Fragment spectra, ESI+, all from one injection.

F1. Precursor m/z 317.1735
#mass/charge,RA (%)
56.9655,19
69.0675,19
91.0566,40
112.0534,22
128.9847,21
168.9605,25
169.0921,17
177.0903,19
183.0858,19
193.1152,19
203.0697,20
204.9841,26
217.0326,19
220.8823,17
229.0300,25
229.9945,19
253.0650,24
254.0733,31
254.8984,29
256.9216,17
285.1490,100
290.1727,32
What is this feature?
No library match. No confident formula. Neutral losses: CH4O to 285.1490. Elutes at 868 s.

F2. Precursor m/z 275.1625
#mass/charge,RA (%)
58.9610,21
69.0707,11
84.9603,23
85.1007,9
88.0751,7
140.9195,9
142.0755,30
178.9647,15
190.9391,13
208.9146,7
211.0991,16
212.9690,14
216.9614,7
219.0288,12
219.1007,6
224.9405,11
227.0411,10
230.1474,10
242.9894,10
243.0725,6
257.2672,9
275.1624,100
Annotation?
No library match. No confident formula. Neutral losses: C4H8 to 219.1007. Elutes at 859 s.

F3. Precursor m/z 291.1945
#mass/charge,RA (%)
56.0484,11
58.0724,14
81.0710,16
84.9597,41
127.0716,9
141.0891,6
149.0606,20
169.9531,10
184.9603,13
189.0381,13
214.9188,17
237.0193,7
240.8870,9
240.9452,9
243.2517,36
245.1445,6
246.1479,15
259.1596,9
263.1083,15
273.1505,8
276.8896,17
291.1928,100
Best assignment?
Tentative composition C16H28NaO3+. This ion alone may not settle the call. Elutes at 888 s.

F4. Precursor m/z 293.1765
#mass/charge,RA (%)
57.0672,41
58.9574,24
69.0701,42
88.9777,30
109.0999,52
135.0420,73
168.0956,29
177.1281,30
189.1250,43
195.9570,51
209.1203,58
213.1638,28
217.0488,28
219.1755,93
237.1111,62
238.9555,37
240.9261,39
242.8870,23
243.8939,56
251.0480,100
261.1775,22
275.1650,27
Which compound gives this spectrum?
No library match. No confident formula. Neutral losses: H2O to 275.1650, C4H8 to 237.1111, C2H2O3 to 219.1755. Elutes at 874 s.

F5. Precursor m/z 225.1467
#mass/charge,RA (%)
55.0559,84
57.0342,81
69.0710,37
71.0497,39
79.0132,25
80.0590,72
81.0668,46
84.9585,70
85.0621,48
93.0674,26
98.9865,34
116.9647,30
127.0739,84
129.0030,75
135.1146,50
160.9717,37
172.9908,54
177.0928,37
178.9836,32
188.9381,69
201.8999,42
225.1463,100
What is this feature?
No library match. No confident formula. Elutes at 876 s.

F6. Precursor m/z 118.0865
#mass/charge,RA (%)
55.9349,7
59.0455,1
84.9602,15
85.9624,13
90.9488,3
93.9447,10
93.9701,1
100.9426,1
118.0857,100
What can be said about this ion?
Tentative composition C5H12NO2+. Elutes at 848 s.

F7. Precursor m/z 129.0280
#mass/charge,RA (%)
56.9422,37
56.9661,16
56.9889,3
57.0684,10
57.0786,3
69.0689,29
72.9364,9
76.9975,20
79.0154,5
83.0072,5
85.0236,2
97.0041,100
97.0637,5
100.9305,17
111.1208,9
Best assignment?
Reads as inorganic or metal-containing ion. This scan alone may not settle the call. Elutes at 865 s.

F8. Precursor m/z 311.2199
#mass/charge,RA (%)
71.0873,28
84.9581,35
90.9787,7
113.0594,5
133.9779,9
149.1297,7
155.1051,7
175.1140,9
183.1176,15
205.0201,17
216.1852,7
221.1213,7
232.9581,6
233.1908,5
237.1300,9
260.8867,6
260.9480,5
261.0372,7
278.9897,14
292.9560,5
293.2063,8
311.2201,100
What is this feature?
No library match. No confident formula. Neutral losses: H2O to 293.2063. Elutes at 852 s.

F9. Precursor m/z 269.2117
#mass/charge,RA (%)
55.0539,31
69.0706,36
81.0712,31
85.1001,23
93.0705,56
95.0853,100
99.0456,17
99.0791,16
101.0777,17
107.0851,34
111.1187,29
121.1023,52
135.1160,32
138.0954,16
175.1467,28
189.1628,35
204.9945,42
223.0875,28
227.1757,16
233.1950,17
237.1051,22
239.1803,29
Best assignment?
Tentative composition C16H29O3+. Elutes at 887 s.

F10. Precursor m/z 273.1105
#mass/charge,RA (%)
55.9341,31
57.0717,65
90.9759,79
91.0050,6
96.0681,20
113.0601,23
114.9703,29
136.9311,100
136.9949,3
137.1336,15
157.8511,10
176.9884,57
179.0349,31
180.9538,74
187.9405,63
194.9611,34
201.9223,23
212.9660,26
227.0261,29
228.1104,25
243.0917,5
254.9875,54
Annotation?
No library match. No confident formula. Elutes at 862 s.

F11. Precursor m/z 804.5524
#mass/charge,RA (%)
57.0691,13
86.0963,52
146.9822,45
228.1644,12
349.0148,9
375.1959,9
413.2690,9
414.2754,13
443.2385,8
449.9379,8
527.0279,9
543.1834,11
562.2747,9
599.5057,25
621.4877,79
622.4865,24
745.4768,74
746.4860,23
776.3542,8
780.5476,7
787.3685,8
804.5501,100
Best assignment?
Ion C44H80NNaO8P+, likely [M+Na]+ of C44H80NO8P; structure open. Class: Glycerophospholipids. Elutes at 869 s.

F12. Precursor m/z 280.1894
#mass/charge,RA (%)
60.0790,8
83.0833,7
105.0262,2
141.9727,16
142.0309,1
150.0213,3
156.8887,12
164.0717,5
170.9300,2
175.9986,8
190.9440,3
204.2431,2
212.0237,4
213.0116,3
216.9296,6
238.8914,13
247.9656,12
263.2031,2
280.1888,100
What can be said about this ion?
Ion formula C14H27NNaO3+; adduct and structure open. This ion alone may not settle the call. Elutes at 866 s.

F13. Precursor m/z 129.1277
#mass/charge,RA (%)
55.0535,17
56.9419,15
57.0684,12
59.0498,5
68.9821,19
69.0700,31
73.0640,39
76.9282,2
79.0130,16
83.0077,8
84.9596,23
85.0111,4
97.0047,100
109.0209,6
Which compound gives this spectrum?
Ion C8H17O+, likely [M+H]+ of C8H16O; structure open. Some main peaks are unassigned, so the spectrum may be mixed. Elutes at 861 s.

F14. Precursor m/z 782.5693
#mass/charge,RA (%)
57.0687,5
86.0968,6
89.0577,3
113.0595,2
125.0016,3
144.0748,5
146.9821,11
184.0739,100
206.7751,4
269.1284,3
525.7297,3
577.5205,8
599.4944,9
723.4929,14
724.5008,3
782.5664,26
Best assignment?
Tentative composition C42H82NNaO8P+. Elutes at 883 s.

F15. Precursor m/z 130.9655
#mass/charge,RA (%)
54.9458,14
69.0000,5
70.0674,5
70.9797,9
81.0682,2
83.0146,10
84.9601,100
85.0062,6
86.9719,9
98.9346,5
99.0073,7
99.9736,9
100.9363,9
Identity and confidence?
Reads as inorganic or metal-containing ion. Elutes at 872 s.

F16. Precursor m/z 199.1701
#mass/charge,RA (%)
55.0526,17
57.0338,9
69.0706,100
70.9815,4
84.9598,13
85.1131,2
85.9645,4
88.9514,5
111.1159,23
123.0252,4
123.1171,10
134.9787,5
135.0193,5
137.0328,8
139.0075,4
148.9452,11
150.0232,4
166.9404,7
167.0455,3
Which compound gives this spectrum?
Ion C12H23O2+, likely [M+H]+ of C12H22O2; structure open. Elutes at 864 s.
Ranked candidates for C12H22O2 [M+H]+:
  5-Dodecanolide, CCCCCCCC1CCCC(=O)O1 (16%)
  1-Octen-3-yl butyrate, C=CC(CCCCC)OC(=O)CCC (4%)
  none of these (80%)

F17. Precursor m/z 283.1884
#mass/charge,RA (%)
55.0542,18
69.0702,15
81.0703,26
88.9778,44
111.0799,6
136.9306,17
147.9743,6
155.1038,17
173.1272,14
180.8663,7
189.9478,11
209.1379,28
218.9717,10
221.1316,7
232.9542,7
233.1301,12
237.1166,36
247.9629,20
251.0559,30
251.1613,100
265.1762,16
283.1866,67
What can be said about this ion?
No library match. No confident formula. Neutral losses: H2O to 265.1762, CH4O to 251.1613. Elutes at 870 s.

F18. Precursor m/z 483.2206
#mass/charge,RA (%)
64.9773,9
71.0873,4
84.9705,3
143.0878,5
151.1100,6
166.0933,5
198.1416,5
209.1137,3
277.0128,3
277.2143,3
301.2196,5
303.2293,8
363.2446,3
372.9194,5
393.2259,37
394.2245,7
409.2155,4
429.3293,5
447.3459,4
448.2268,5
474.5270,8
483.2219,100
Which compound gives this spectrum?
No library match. No confident formula. Neutral losses: C2H2O3 to 409.2155. Elutes at 884 s.

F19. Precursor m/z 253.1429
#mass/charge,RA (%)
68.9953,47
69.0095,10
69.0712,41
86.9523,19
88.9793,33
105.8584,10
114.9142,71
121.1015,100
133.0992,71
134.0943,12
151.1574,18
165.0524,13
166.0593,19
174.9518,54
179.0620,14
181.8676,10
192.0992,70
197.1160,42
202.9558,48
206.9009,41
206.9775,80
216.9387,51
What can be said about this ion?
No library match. No confident formula. Neutral losses: C5H8O4 to 121.1015. Elutes at 870 s.

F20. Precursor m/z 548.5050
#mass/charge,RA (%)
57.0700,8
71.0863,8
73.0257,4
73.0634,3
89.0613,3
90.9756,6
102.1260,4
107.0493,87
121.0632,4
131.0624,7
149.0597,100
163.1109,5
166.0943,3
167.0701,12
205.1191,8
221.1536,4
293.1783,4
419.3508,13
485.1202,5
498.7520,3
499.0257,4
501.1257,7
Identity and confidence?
[M+NH4]+ of C35H62O3; probably Irganox 1076, CCCCCCCCCCCCCCCCCCOC(=O)CCc1cc(C(C)(C)C)c(O)c(C(C)(C)C)c1 or a near isomer. Elutes at 890 s.
Ranked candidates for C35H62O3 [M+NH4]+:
  Irganox 1076, CCCCCCCCCCCCCCCCCCOC(=O)CCc1cc(C(C)(C)C)c(O)c(C(C)(C)C)c1 (79%)
  none of these (21%)

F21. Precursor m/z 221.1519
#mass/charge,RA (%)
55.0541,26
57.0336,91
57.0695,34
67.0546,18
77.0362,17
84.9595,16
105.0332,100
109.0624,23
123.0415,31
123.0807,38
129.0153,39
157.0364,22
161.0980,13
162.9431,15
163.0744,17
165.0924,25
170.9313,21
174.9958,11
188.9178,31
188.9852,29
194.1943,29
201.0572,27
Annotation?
Tentative composition C12H22NaO2+. This ion alone may not settle the call. Elutes at 870 s.

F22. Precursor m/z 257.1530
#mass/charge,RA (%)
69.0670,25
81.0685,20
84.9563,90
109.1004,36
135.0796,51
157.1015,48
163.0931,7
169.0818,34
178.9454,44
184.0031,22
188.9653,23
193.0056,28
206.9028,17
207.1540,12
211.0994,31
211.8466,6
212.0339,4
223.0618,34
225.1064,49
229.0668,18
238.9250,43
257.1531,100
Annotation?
Tentative composition C17H21O2+. This scan alone may not settle the call. Some main peaks are unassigned, so the spectrum may be mixed. Elutes at 856 s.

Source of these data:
Instrument: 6545 Q-TOF LC/MS
Run type: blank
Title: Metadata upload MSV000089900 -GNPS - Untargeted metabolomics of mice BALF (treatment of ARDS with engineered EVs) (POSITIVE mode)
